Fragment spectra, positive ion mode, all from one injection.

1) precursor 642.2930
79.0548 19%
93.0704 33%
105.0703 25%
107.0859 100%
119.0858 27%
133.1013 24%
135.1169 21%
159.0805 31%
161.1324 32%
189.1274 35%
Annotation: By mass alone: 161.1324 C12H17+, 135.1169 C10H15+, 133.1013 C10H13+, 119.0858 C9H11+, 107.0859 C8H11+, 105.0703 C8H9+, 93.0704 C7H9+, 79.0548 C6H7+. Retention 552 s.

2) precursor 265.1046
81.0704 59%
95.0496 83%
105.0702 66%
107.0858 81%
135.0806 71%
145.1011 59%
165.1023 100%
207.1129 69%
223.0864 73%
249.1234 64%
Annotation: Best ion formula, uncertain: C12H18NaO5+. This ion alone may not settle the call. (p = 0.70). Retention 521 s.
Peak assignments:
145.1011 C11H13+
135.0806 C9H11O+
107.0858 C8H11+
105.0702 C8H9+
95.0496 C6H7O+
81.0704 C6H9+

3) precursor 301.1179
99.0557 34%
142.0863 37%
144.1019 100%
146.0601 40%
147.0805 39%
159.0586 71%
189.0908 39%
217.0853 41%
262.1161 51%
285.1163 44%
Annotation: Composition C16H17N2O4+; not identified further. A better scan would help confirm this. Retention 500 s.

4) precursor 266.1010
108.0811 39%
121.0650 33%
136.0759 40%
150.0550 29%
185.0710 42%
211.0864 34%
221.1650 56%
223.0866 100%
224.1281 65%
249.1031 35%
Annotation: By mass alone: 136.0759 C8H10NO+, 121.0650 C8H9O+, 108.0811 C7H10N+. Possible markers: 136.0759 (tyrosine immonium). Retention 483 s.

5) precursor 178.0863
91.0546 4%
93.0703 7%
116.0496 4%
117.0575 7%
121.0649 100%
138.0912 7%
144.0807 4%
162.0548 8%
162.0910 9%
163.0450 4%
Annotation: [M+H-H2O]+ of C10H13NO3; a weak lead is N-Acetyldopamine, CC(=O)NCCc1ccc(O)c(O)c1 or something close to it. (p = 0.52). Retention 517 s.
Peak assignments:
162.0548 C9H8NO2+
121.0649 C8H9O+
116.0496 C8H6N+
93.0703 C7H9+
Chance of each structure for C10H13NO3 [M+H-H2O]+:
N-Acetyldopamine, CC(=O)NCCc1ccc(O)c(O)c1 31%
2-hydroxy-N-[2-(4-hydroxyphenyl)ethyl]acetamide, O=C(CO)NCCc1ccc(O)cc1 (in silico) 3%
not listed 66%

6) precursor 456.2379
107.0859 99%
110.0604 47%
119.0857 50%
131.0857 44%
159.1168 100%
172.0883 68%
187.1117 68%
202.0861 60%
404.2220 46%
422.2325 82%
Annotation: [M+H]+ of C26H33NO6; a weak lead is COC1C=CC=CC=CCC(O)C(C)C(O)C(C)=CCCC2=CC(=O)C=C(NC(=O)C1)C2=O or something close to it. (p = 0.50). Retention 540 s.
Peak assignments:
202.0861 C12H12NO2+
187.1117 C13H15O+
172.0883 C12H12O+•
159.1168 C12H15+
131.0857 C10H11+
119.0857 C9H11+
110.0604 C6H8NO+
107.0859 C8H11+
Chance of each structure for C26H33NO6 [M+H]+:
COC1C=CC=CC=CCC(O)C(C)C(O)C(C)=CCCC2=CC(=O)C=C(NC(=O)C1)C2=O 28%
not listed 72%

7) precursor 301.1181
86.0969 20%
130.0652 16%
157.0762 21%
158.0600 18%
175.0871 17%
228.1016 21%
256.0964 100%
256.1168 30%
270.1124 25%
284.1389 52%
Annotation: C16H17N2O4+; most likely C16H16N2O4 as [M+H]+. No structure assigned. (p = 0.79). Retention 536 s.
Peak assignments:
256.0964 C15H14NO3+
228.1016 C14H14NO2+
175.0871 C10H11N2O+
158.0600 C10H8NO+
157.0762 C10H9N2+
130.0652 C9H8N+
Chance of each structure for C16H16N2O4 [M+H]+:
C#CCCC(=O)NC(Cc1c[nH]c2ccc(O)cc12)C(=O)O (in silico) 10%
O=C(O)C(Cc1c[nH]c2ccc(O)cc12)NCc1ccco1 7%
not listed 83%

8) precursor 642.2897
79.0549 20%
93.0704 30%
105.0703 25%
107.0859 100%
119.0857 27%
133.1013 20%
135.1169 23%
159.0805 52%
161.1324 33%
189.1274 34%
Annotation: Ranked ion formulas (unconfirmed): C34H44NO11+ 0.13. By mass alone: 161.1324 C12H17+, 135.1169 C10H15+, 133.1013 C10H13+, 119.0857 C9H11+, 107.0859 C8H11+, 105.0703 C8H9+, 93.0704 C7H9+, 79.0549 C6H7+. Retention 552 s.

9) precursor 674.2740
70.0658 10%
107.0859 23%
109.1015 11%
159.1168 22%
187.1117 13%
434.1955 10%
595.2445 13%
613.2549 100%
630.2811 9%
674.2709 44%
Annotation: By mass alone: 159.1168 C12H15+, 109.1015 C8H13+, 107.0859 C8H11+, 70.0658 C4H8N+. Retention 529 s.

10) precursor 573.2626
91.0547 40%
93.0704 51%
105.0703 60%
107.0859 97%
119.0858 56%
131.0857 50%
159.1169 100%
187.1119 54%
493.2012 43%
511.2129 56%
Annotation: By mass alone: 159.1169 C12H15+, 131.0857 C10H11+, 119.0858 C9H11+, 107.0859 C8H11+, 105.0703 C8H9+, 93.0704 C7H9+, 91.0547 C7H7+. Possible markers: 91.0547 (benzyl or tropylium). Retention 545 s.

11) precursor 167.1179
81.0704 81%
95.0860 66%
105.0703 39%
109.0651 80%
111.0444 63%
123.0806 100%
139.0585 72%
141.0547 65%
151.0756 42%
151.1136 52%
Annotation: Best ion formula, uncertain: C9H15N2O+. This spectrum alone may not be enough to confirm it. (p = 0.64). Retention 507 s.
Peak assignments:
123.0806 C8H11O+
109.0651 C7H9O+
105.0703 C8H9+
95.0860 C7H11+
81.0704 C6H9+

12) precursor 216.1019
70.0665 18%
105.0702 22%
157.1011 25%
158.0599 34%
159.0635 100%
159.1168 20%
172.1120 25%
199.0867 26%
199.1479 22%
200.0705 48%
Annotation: Composition C13H14NO2+; not identified further. A better scan would help confirm this. (p = 0.97). Retention 523 s.
Peak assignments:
200.0705 C12H10NO2+
172.1120 C12H14N+
158.0599 C10H8NO+
157.1011 C12H13+
105.0702 C8H9+

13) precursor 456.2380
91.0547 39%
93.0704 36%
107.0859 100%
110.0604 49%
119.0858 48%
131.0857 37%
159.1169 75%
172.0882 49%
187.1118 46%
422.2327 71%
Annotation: Best ion formula, uncertain: C26H34NO6+. (p = 0.77). Retention 542 s.
Peak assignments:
187.1118 C13H15O+
172.0882 C12H12O+•
159.1169 C12H15+
131.0857 C10H11+
119.0858 C9H11+
110.0604 C6H8NO+
107.0859 C8H11+
93.0704 C7H9+
91.0547 C7H7+

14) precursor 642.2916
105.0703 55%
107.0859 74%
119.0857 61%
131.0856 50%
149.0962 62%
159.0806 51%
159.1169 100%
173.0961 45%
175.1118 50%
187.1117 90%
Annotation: Ranked ion formulas (unconfirmed): C34H44NO11+ 0.30. By mass alone: 159.1169 C12H15+, 149.0962 C10H13O+, 131.0856 C10H11+, 119.0857 C9H11+, 107.0859 C8H11+, 105.0703 C8H9+. Retention 537 s.

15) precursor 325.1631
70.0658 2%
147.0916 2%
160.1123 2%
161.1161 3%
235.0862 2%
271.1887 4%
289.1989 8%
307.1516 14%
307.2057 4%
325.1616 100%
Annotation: By mass alone: 160.1123 C11H14N+, 147.0916 C9H11N2+, 70.0658 C4H8N+. Possible markers: 70.0658 (proline immonium). Retention 489 s.

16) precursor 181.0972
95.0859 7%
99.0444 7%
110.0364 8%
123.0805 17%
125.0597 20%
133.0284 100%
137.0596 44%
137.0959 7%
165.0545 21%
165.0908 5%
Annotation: Best ion formula, uncertain: C9H13N2O2+. A better scan would help confirm this. Some main peaks are unassigned, so the spectrum may be mixed. Retention 491 s.

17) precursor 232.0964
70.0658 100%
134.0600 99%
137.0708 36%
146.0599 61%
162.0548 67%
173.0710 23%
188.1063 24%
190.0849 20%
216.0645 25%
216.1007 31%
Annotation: Best ion formula, uncertain: C13H14NO3+. This spectrum alone may not be enough to confirm it. (p = 0.55). Retention 513 s.
Peak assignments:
162.0548 C9H8NO2+
146.0599 C9H8NO+
134.0600 C8H8NO+
70.0658 C4H8N+
Chance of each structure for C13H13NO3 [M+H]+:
2-(1,3,4,9-tetrahydropyrano[3,4-b]indol-1-yl)acetic acid, O=C(O)CC1OCCc2c1[nH]c1ccccc21 22%
1,3,4,9-tetrahydropyrano[3,4-b]indol-1-yl acetate, CC(=O)OC1OCCc2c1[nH]c1ccccc21 6%
not listed 72%

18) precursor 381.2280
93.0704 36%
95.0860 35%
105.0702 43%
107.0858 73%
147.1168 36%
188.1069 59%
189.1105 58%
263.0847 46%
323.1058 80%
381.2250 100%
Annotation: By mass alone: 147.1168 C11H15+, 107.0858 C8H11+, 105.0702 C8H9+, 95.0860 C7H11+, 93.0704 C7H9+. Retention 551 s.

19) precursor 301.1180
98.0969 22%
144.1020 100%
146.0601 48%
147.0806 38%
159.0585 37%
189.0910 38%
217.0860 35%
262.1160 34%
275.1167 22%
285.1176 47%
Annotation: Composition C16H17N2O4+; not identified further. A better scan would help confirm this. Retention 501 s.

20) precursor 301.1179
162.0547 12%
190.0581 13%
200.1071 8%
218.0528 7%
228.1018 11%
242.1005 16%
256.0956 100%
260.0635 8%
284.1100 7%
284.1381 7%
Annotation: Reads as metal adduct ion. (p = 0.52). Retention 527 s.

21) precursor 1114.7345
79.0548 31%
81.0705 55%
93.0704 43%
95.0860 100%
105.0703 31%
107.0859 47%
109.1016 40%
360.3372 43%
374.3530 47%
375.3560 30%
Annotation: Best ion formula, uncertain: C58H104N3O17+. (p = 0.54). Retention 554 s.
Peak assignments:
374.3530 C24H44N3+
360.3372 C23H42N3+
109.1016 C8H13+
107.0859 C8H11+
105.0703 C8H9+
95.0860 C7H11+
93.0704 C7H9+
81.0705 C6H9+
79.0548 C6H7+

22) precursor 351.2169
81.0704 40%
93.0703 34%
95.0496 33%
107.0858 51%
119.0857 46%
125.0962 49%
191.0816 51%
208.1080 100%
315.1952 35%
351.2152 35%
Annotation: By mass alone: 125.0962 C8H13O+, 119.0857 C9H11+, 107.0858 C8H11+, 95.0496 C6H7O+, 93.0703 C7H9+, 81.0704 C6H9+. Retention 534 s.

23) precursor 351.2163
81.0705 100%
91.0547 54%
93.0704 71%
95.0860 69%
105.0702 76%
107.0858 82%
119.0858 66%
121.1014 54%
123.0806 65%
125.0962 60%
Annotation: By mass alone: 125.0962 C8H13O+, 123.0806 C8H11O+, 121.1014 C9H13+, 119.0858 C9H11+, 107.0858 C8H11+, 105.0702 C8H9+, 95.0860 C7H11+, 93.0704 C7H9+, 91.0547 C7H7+, 81.0705 C6H9+. Possible markers: 91.0547 (benzyl or tropylium). Retention 536 s.

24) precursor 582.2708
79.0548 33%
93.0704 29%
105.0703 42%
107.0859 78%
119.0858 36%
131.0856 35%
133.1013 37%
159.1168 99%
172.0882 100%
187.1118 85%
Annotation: Ranked ion formulas (unconfirmed): C32H40NO9+ 0.22. By mass alone: 159.1168 C12H15+, 133.1013 C10H13+, 131.0856 C10H11+, 119.0858 C9H11+, 107.0859 C8H11+, 105.0703 C8H9+, 93.0704 C7H9+, 79.0548 C6H7+. Retention 533 s.

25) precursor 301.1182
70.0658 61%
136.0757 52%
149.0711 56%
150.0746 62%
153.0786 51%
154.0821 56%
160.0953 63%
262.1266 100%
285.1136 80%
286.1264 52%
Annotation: Composition C16H17N2O4+; not identified further. A better scan would help confirm this. Retention 485 s.

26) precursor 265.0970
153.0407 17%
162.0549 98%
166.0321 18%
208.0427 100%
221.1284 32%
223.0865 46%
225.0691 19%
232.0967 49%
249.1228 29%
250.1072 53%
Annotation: Composition C16H13N2O2+; not identified further. A better scan would help confirm this. Some main peaks are unassigned, so the spectrum may be mixed. Retention 508 s.

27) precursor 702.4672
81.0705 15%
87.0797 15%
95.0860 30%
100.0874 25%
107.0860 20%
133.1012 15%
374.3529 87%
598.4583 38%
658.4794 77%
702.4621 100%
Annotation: Neutral losses: CO2 to 658.4794. By mass alone: 133.1012 C10H13+, 107.0860 C8H11+, 100.0874 C4H10N3+, 95.0860 C7H11+, 81.0705 C6H9+. Retention 555 s.

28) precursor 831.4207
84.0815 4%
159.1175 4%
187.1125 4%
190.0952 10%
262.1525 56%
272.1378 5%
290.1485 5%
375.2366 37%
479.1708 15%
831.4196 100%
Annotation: By mass alone: 159.1175 C12H15+. Retention 526 s.

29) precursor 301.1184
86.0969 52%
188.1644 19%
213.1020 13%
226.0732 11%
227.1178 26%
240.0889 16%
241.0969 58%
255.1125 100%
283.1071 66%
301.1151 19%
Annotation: C16H17N2O4+; most likely C16H16N2O4 as [M+H]+. No structure assigned. A better scan would help confirm this. (p = 0.73). Retention 535 s.
Peak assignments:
255.1125 C15H15N2O2+
241.0969 C14H13N2O2+
240.0889 C14H12N2O2+•
227.1178 C14H15N2O+
226.0732 C13H10N2O2+•
213.1020 C13H13N2O+
Chance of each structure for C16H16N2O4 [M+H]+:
C#CCCC(=O)NC(Cc1c[nH]c2ccc(O)cc12)C(=O)O (in silico) 7%
O=C(O)C(Cc1c[nH]c2ccc(O)cc12)NCc1ccco1 5%
not listed 88%

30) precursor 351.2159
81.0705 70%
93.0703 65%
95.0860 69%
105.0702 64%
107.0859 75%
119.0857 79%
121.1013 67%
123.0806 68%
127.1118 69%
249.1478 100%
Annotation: Best ion formula, uncertain: C20H31O5+. (p = 0.75). Retention 550 s.
Peak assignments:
127.1118 C8H15O+
123.0806 C8H11O+
121.1013 C9H13+
119.0857 C9H11+
107.0859 C8H11+
105.0702 C8H9+
95.0860 C7H11+
93.0703 C7H9+
81.0705 C6H9+

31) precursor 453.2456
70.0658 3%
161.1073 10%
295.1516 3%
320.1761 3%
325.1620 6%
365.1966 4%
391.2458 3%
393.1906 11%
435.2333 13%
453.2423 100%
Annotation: By mass alone: 161.1073 C10H13N2+. Retention 533 s.

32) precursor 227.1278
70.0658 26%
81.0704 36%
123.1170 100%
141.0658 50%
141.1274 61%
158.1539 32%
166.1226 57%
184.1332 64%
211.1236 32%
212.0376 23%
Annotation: Neutral losses: C3H2O3 to 141.1274, C6H10O4 to 81.0704. By mass alone: 166.1226 C10H16NO+, 141.1274 C9H17O+, 123.1170 C9H15+, 81.0704 C6H9+, 70.0658 C4H8N+. Possible markers: 70.0658 (proline immonium). Retention 548 s.

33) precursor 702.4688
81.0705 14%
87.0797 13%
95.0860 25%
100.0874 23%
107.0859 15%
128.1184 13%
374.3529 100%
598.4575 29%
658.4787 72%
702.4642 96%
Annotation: Ranked ion formulas (unconfirmed): C39H64N3O8+ 0.29. By mass alone: 128.1184 C6H14N3+, 107.0859 C8H11+, 100.0874 C4H10N3+, 95.0860 C7H11+, 81.0705 C6H9+. Retention 554 s.

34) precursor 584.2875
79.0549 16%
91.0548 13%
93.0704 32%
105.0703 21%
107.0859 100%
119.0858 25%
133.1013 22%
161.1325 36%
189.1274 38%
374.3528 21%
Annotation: Ranked ion formulas (unconfirmed): C29H46NO9S+ 0.19; C27H47NNaO9S+ 0.09. By mass alone: 161.1325 C12H17+, 133.1013 C10H13+, 119.0858 C9H11+, 107.0859 C8H11+, 105.0703 C8H9+, 93.0704 C7H9+, 91.0548 C7H7+, 79.0549 C6H7+. Retention 555 s.

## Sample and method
Sample origin: Streptomyces sp. 11-1-2
Mass spectrometer: Q Exactive
Preparation in this study: Agar plate cultures extracted with ethyl acetate, dried, redissolved in methanol; Vanquish UHPLC, C18 column, water/acetonitrile with formic acid gradient, Q Exactive Orbitrap, mixed polarity mode.
Strain: 11-1-2
Material: agar culture ethyl acetate extract
Medium: modified maltose-yeast extract-malt extract agar
Genotype: wild type
Time: 14 days
Title: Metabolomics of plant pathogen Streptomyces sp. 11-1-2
Keywords: Streptomyces, Phytotoxin, Plant pathogen, metabolomics
